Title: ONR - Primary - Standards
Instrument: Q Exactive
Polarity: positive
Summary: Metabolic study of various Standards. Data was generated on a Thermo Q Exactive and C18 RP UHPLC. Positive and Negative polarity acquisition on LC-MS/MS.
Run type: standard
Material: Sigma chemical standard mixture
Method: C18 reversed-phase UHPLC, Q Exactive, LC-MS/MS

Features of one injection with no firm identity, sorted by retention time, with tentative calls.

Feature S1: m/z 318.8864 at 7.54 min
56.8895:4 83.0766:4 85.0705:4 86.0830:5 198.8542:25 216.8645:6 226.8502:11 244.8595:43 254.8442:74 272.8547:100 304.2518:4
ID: Likely inorganic or metal-containing ion. Estimated probability 0.80.

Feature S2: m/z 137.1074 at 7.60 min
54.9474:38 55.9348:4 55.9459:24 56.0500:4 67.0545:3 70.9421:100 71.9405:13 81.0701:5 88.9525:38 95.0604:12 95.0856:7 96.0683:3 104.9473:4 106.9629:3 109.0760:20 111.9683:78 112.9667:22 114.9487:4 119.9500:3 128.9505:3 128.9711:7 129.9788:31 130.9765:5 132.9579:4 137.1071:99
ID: Ion formula probably C8H13N2+. The call may need more than this one scan. Some main peaks are unassigned, so the spectrum may be mixed.

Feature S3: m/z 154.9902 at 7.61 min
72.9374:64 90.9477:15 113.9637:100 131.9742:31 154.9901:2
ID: Likely inorganic or metal-containing ion. Estimated probability 0.80.

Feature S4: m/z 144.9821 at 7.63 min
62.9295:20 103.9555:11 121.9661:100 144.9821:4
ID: Likely inorganic or metal-containing ion. Estimated probability 0.80.

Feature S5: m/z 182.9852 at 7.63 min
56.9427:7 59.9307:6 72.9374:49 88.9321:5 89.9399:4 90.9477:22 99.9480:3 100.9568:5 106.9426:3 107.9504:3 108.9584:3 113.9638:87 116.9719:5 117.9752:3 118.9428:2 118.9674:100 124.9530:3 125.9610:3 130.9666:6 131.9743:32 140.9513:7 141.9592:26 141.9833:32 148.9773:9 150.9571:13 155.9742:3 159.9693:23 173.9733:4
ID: Likely inorganic or metal-containing ion. Estimated probability 0.80.

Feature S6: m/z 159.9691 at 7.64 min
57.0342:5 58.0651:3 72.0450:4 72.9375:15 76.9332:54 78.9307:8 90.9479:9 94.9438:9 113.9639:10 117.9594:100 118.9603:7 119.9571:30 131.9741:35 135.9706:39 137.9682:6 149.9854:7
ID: Likely inorganic or metal-containing ion. Estimated probability 0.80.

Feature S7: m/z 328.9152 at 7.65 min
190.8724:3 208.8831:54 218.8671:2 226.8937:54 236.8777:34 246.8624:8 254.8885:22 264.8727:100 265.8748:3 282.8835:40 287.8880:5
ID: Likely inorganic or metal-containing ion. Estimated probability 0.80.

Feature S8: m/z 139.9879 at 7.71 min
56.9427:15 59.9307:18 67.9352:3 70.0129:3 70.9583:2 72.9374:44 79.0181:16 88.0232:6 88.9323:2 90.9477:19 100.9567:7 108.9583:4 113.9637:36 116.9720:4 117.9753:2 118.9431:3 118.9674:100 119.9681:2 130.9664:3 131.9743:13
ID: Likely inorganic or metal-containing ion. Estimated probability 0.80.

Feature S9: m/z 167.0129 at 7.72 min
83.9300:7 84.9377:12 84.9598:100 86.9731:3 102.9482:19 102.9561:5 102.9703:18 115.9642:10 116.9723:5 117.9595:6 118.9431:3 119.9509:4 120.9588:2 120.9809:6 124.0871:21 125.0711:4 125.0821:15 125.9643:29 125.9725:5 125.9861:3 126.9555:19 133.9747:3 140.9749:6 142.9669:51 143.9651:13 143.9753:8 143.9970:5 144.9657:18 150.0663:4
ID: Likely inorganic or metal-containing ion. Estimated probability 0.80.

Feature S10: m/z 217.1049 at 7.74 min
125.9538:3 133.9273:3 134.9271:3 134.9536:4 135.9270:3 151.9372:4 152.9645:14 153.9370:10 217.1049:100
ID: Likely inorganic or metal-containing ion. Estimated probability 0.80.

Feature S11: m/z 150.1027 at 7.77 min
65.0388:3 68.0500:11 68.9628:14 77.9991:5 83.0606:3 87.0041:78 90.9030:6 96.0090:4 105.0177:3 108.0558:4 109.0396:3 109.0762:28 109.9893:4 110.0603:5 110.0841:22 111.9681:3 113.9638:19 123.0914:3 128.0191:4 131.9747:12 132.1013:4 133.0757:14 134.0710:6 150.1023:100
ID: Ion formula probably C8H12N3+. The call may need more than this one scan.

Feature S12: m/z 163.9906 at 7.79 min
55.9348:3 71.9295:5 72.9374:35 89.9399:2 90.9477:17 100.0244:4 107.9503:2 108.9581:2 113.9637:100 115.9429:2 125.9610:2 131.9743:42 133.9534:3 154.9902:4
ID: Likely inorganic or metal-containing ion. Estimated probability 0.80.

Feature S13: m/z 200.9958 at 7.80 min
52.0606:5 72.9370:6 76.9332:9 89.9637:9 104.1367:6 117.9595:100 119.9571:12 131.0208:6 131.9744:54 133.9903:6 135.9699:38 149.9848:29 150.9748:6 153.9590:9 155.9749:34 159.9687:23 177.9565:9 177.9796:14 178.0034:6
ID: Likely inorganic or metal-containing ion. Estimated probability 0.80.

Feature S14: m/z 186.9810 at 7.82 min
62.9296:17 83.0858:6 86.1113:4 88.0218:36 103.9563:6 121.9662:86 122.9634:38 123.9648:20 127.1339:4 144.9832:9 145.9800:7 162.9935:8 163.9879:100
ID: Likely inorganic or metal-containing ion. This scan alone may not settle the call. Estimated probability 0.78.

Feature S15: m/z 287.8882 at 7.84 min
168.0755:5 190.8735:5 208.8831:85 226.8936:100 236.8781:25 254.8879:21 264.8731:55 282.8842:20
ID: Likely inorganic or metal-containing ion. Estimated probability 0.80.

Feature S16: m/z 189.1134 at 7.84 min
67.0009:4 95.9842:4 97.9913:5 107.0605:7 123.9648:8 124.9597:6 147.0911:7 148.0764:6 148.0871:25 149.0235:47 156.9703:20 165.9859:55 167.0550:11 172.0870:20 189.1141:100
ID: The ion is C10H13N4+. This scan alone may not settle the call.
